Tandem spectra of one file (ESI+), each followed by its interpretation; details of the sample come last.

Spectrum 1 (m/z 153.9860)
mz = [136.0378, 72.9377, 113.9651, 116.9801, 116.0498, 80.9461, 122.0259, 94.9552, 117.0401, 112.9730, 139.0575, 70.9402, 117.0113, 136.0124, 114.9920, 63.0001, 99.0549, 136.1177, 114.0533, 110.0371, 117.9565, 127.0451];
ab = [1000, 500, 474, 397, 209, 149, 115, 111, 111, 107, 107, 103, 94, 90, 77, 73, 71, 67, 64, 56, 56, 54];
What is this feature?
No formula scored well. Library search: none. Observed at 48 s.

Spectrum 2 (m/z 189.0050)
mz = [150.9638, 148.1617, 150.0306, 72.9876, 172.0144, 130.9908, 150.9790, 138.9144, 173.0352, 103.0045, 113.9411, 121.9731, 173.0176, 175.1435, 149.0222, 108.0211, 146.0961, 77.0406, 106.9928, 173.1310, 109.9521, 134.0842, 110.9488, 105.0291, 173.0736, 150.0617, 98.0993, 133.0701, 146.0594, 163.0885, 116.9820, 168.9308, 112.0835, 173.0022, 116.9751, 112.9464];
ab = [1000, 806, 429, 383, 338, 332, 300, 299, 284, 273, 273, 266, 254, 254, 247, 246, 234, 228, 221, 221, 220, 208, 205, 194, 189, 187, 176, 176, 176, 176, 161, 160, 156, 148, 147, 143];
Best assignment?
Losses from the precursor: C3H2O3 to 103.0045. No formula scored well. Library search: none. Observed at 49 s.

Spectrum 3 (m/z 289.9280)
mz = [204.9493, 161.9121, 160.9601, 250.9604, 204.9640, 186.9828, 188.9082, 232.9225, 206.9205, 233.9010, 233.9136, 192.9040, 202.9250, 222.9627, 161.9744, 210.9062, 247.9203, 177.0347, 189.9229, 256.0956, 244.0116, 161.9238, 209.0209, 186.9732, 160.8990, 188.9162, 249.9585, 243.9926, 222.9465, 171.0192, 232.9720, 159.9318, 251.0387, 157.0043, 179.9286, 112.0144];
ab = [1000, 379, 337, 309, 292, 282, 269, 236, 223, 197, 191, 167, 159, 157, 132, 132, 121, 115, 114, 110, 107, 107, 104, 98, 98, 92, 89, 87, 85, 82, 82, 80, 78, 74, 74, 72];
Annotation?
Reads as inorganic or metal-containing ion. Estimated probability 0.65. Observed at 51 s.

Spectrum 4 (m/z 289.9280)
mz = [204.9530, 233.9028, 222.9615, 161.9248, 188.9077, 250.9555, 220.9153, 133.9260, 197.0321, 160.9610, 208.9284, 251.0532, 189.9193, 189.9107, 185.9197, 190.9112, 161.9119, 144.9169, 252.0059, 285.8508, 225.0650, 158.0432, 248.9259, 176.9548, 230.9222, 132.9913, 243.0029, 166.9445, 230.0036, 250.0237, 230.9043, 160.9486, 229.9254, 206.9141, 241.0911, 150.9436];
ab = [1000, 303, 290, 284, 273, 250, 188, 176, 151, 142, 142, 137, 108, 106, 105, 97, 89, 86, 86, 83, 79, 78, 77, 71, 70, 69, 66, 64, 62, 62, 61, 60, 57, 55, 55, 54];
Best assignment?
Reads as inorganic or metal-containing ion. Estimated probability 0.65. Observed at 52 s.

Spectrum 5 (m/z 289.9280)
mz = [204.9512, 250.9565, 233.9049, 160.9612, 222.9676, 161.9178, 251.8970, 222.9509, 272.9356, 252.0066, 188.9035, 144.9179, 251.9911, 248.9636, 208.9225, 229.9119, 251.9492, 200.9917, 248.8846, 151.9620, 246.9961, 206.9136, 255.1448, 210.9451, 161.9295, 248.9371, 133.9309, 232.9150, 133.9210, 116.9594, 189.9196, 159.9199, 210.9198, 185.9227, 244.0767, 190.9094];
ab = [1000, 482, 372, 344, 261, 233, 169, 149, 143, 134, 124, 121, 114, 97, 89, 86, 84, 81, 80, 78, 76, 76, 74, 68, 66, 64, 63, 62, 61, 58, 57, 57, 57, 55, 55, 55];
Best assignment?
Reads as inorganic or metal-containing ion. Estimated probability 0.65. Observed at 52 s.

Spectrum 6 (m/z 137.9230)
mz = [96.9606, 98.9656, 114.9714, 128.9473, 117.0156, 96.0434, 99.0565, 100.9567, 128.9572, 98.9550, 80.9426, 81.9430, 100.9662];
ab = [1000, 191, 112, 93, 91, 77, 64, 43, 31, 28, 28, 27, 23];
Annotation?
Reads as inorganic or metal-containing ion. Estimated probability 0.80. Observed at 53 s.

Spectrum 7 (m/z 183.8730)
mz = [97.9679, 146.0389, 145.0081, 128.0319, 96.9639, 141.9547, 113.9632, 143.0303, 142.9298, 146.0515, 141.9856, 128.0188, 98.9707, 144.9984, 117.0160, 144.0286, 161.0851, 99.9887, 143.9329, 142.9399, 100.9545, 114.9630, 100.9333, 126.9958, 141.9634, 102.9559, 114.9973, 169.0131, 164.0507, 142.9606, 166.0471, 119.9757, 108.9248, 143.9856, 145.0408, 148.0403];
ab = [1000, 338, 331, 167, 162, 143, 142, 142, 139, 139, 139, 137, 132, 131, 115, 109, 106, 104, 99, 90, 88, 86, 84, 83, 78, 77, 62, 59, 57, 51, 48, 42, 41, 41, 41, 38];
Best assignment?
Reads as inorganic or metal-containing ion. A better scan would help confirm this. Estimated probability 0.78. Observed at 53 s.

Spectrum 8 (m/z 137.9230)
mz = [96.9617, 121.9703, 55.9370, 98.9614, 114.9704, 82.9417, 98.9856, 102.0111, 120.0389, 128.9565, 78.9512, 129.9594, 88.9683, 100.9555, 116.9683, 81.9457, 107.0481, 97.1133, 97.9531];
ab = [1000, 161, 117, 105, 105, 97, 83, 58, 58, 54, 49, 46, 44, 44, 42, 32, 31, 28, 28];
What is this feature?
Reads as inorganic or metal-containing ion. Estimated probability 0.80. Observed at 54 s.

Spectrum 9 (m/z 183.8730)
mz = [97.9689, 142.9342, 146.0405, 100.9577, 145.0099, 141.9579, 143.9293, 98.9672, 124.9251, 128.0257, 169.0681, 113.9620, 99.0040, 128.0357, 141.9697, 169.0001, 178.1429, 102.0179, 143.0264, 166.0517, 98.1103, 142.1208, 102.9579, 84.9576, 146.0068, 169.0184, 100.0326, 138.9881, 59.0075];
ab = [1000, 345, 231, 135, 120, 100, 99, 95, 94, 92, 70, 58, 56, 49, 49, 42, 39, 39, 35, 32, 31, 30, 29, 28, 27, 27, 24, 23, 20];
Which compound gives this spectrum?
Reads as inorganic or metal-containing ion. A better scan would help confirm this. Estimated probability 0.78. Observed at 54 s.

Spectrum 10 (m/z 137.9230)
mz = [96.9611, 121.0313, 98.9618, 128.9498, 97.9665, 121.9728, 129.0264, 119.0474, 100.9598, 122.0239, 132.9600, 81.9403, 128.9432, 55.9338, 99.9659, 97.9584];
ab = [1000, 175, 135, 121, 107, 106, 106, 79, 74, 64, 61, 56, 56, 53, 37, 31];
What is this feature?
Reads as inorganic or metal-containing ion. Estimated probability 0.80. Observed at 54 s.

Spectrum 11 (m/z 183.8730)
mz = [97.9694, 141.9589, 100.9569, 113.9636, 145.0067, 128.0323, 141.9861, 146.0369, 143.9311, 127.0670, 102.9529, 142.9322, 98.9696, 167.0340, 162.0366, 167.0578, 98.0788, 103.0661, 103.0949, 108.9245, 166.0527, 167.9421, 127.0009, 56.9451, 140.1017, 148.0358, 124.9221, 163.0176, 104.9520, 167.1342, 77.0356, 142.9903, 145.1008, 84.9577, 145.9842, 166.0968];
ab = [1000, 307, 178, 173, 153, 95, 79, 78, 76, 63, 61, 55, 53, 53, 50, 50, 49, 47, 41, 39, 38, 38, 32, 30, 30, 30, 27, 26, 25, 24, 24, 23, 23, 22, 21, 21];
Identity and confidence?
Reads as inorganic or metal-containing ion. Estimated probability 0.80. Observed at 54 s.

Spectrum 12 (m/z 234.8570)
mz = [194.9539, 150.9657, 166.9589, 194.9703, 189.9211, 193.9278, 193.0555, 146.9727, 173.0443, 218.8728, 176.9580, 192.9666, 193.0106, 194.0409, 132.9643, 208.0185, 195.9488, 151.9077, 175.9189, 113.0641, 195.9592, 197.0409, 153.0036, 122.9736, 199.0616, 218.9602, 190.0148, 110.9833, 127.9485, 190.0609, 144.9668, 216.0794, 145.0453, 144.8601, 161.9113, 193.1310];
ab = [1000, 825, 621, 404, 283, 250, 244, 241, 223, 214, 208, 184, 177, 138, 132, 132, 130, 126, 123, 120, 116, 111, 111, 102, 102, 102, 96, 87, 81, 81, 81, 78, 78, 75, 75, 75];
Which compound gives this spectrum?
Reads as inorganic or metal-containing ion. Estimated probability 0.65. Observed at 59 s.

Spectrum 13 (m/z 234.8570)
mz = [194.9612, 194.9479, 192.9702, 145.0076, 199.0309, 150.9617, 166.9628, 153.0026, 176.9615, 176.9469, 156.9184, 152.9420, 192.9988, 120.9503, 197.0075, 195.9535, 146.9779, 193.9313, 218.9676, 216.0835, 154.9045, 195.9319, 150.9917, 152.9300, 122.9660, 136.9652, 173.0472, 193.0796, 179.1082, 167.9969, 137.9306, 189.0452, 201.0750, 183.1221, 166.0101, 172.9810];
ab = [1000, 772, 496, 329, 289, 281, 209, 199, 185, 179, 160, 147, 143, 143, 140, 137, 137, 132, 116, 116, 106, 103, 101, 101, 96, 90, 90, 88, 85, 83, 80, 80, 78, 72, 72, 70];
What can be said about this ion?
Reads as inorganic or metal-containing ion. Estimated probability 0.65. Observed at 59 s.

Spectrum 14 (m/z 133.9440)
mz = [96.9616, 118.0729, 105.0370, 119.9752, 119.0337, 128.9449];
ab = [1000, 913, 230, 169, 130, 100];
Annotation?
Reads as inorganic or metal-containing ion. A better scan would help confirm this. Estimated probability 0.78. Observed at 66 s.

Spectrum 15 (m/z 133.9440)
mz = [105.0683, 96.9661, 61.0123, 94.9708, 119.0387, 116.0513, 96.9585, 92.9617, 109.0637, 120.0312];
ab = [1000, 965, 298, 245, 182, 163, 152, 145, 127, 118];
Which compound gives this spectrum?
Reads as inorganic or metal-containing ion. A better scan would help confirm this. Estimated probability 0.78. Observed at 66 s.

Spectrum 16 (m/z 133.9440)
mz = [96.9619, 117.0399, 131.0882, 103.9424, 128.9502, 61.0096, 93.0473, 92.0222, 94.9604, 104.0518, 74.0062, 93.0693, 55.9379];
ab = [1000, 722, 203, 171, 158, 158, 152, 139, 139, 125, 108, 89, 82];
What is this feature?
Reads as inorganic or metal-containing ion. A better scan would help confirm this. Estimated probability 0.78. Observed at 66 s.

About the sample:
Sample origin: Lecanicillium psalliotae
Instrument: Xevo TQ MS
Run details: strain: H35; medium: white rice
Study: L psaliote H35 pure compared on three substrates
Tags: Hyperparasite fungi
